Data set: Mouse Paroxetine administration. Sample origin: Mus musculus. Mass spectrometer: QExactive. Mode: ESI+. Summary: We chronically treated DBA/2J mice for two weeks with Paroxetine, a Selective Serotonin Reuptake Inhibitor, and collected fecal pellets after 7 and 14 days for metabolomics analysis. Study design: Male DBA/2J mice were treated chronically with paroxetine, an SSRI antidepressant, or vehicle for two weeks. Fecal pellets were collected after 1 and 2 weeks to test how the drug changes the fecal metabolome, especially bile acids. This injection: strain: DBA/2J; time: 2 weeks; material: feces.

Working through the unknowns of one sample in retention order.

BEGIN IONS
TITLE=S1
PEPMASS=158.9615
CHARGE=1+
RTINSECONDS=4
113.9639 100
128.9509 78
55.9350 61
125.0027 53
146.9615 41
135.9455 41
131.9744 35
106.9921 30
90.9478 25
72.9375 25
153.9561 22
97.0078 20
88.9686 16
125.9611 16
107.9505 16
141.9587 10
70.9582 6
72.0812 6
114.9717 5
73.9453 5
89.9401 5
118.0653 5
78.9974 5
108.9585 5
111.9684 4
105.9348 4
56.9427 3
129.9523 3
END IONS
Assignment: Reads as inorganic or metal-containing ion. Estimated probability 0.80.

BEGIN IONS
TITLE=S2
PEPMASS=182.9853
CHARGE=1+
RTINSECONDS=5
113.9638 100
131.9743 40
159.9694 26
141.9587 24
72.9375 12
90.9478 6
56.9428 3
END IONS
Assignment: Reads as inorganic or metal-containing ion. Estimated probability 0.80.

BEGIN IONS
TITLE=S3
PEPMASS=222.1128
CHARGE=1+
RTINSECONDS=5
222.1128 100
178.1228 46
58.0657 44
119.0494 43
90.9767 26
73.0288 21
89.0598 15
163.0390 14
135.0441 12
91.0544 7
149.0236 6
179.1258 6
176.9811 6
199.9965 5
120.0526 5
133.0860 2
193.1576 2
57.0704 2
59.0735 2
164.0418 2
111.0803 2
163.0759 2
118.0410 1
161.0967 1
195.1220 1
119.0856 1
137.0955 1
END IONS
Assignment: Tentative composition C12H16NO3+. Estimated probability 0.61.
Fragment ions: 222.1128 precursor | 178.1228 C11H16NO+ | 163.0390 C9H7O3+ | 149.0236 C8H5O3+ | 135.0441 C8H7O2+ | 119.0494 C8H7O+ | 91.0544 C7H7+ | 73.0288 C3H5O2+ | 58.0657 C3H8N+ | 57.0704 C4H9+

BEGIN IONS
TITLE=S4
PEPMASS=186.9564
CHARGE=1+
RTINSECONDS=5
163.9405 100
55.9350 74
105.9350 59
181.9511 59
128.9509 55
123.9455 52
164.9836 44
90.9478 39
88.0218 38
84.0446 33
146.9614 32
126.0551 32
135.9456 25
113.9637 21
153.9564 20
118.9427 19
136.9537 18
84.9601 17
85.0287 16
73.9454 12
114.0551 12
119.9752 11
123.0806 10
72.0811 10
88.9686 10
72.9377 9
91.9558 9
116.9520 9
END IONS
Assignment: Reads as inorganic or metal-containing ion. Estimated probability 0.80.

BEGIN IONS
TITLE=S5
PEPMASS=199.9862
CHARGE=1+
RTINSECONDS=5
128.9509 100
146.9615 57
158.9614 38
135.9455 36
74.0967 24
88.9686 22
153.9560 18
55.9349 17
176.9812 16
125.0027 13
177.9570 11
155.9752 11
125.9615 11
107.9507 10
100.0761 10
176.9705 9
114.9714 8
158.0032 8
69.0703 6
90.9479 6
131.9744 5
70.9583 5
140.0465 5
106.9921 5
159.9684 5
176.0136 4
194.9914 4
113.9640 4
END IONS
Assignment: Reads as inorganic or metal-containing ion. Estimated probability 0.80.

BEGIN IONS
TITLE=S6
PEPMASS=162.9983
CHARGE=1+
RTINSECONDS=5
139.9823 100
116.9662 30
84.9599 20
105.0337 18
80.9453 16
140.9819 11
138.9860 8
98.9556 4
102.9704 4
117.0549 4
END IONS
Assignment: Reads as inorganic or metal-containing ion. Estimated probability 0.80.

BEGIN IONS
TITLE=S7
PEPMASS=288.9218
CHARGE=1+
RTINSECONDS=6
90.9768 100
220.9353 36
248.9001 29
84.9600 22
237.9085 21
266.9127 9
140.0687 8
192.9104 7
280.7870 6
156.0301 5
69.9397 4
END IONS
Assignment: Reads as inorganic or metal-containing ion. Estimated probability 0.80.

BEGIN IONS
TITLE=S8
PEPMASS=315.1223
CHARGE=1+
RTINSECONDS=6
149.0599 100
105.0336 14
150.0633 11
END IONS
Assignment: [M+H]+ of C18H18O5; probably Diethylene glycol dibenzoate, O=C(OCCOCCOC(=O)c1ccccc1)c1ccccc1 or a near isomer. Estimated probability 0.89.
Possible structures for C18H18O5 [M+H]+ (probability): Diethylene glycol dibenzoate, O=C(OCCOCCOC(=O)c1ccccc1)c1ccccc1: 42% | other: 58%
Fragment ions: 149.0599 C9H9O2+ | 105.0336 C7H5O+

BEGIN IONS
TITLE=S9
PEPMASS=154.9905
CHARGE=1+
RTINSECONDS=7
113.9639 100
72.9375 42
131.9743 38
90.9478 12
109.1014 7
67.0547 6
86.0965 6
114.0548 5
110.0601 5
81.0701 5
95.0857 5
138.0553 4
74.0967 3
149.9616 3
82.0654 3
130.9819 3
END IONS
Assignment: Reads as inorganic or metal-containing ion. Estimated probability 0.80.

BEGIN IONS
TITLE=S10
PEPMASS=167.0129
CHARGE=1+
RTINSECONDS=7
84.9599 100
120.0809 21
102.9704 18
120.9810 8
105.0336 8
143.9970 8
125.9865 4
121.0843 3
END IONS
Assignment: Reads as calcium adduct ion (CaC5H7N2O2+). Estimated probability 0.86.

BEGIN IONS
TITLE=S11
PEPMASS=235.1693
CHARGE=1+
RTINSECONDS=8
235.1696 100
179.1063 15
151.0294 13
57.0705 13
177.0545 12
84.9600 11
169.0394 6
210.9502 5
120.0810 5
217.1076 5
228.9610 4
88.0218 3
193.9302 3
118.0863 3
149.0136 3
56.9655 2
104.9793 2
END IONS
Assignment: Mass differences fit C4H8 to 179.1063. Fragments with one fitting formula: 57.0705 C4H9+.

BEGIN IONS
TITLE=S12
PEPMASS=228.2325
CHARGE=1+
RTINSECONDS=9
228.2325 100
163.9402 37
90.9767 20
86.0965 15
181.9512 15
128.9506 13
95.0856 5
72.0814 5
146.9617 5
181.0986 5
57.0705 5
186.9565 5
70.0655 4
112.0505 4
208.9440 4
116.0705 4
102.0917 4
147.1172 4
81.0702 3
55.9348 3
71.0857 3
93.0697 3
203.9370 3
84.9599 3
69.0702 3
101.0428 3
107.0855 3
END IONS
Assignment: Reads as inorganic or metal-containing ion. Estimated probability 0.80.

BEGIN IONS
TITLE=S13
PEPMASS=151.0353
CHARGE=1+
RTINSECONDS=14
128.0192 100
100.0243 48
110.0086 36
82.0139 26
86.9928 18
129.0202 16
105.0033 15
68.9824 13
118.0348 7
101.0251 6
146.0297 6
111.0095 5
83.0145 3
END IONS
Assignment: Reads as magnesium adduct ion (MgC5H7N2O2+). Estimated probability 0.79.

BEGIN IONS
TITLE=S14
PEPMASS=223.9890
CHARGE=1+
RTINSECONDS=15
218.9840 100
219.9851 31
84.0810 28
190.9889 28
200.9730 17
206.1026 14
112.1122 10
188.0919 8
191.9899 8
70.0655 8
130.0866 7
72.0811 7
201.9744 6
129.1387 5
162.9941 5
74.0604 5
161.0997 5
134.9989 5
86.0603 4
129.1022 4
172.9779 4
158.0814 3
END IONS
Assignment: Reads as metal adduct ion. Estimated probability 0.58.

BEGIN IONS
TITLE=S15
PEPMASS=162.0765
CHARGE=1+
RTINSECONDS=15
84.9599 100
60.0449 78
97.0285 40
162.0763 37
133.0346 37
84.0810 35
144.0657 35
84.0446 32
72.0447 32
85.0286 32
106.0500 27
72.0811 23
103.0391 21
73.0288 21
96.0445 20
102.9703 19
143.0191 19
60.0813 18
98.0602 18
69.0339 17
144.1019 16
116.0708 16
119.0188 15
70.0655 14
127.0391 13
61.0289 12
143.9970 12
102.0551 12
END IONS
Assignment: The ion is C6H12NO4+. Estimated probability 0.99.
Fragment ions: 162.0763 precursor | 144.0657 C6H10NO3+ | 127.0391 C6H7O3+ | 116.0708 C5H10NO2+ | 106.0500 C3H8NO3+ | 103.0391 C4H7O3+ | 102.0551 C4H8NO2+ | 98.0602 C5H8NO+ | 97.0285 C5H5O2+ | 96.0445 C5H6NO+ | 85.0286 C4H5O2+ | 84.0810 C5H10N+ | 84.0446 C4H6NO+ | 73.0288 C3H5O2+ | 72.0811 C4H10N+ | 72.0447 C3H6NO+ | 70.0655 C4H8N+ | 69.0339 C4H5O+ | 61.0289 C2H5O2+ | 60.0813 C3H10N+ | 60.0449 C2H6NO+

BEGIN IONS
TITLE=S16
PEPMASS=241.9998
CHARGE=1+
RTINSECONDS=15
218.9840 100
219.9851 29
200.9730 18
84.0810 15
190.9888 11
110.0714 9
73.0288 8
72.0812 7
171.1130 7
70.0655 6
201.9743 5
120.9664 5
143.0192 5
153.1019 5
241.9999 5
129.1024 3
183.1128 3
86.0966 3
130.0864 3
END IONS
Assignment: Reads as inorganic or metal-containing ion. Estimated probability 0.80.

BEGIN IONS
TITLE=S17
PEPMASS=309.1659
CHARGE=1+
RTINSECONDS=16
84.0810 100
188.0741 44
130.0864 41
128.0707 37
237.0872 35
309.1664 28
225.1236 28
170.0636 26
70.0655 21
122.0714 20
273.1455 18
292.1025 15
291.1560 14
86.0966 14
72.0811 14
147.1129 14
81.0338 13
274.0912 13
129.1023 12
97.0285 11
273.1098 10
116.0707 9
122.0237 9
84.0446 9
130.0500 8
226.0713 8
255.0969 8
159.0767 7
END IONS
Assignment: [M+H]+ of C12H24N2O7, probably fructosyl-lysine, NC(CCCCNCC(=O)C(O)C(O)C(O)CO)C(=O)O. Likely class: Carboxylic acids and derivatives. A better scan would help confirm this. Estimated probability 0.75.
Possible structures for C12H24N2O7 [M+H]+ (probability): fructosyl-lysine, NC(CCCCNCC(=O)C(O)C(O)C(O)CO)C(=O)O: 75% | other: 25%
Fragment ions: 309.1664 precursor | 291.1560 C12H23N2O6+ | 273.1455 C12H21N2O5+ | 225.1236 C11H17N2O3+ | 159.0767 C6H11N2O3+ | 147.1129 C6H15N2O2+ | 130.0864 C6H12NO2+ | 130.0500 C5H8NO3+ | 128.0707 C6H10NO2+ | 122.0237 C6H4NO2+ | 116.0707 C5H10NO2+ | 97.0285 C5H5O2+ | 86.0966 C5H12N+ | 84.0810 C5H10N+ | 84.0446 C4H6NO+ | 81.0338 C5H5O+ | 72.0811 C4H10N+ | 70.0655 C4H8N+

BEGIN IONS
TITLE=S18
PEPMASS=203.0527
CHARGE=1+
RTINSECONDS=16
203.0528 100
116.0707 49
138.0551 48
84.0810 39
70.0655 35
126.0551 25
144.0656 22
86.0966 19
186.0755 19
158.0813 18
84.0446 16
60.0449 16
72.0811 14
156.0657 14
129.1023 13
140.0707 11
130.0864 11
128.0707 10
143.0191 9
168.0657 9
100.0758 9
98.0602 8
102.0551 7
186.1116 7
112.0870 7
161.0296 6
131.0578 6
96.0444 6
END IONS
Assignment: Fragments with one fitting formula: 84.0446 C4H6NO+, 60.0449 C2H6NO+. Often a marker: 84.0446 (glutamate or glutamine fragment); isomers are possible.

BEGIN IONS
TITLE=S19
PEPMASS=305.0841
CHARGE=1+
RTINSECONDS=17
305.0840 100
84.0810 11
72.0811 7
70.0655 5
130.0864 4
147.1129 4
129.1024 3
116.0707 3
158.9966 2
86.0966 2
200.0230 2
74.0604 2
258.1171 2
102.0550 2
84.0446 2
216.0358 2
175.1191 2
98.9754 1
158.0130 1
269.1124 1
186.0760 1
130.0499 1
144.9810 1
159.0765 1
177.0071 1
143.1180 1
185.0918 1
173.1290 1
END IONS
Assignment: Fragments with one fitting formula: 159.0765 C6H11N2O3+, 130.0499 C5H8NO3+, 116.0707 C5H10NO2+, 102.0550 C4H8NO2+, 86.0966 C5H12N+, 84.0810 C5H10N+, 84.0446 C4H6NO+, 74.0604 C3H8NO+, 72.0811 C4H10N+, 70.0655 C4H8N+. Often a marker: 86.0966 (leucine or isoleucine immonium), 84.0810 (lysine or pipecolate immonium), 70.0655 (proline immonium); isomers are possible.
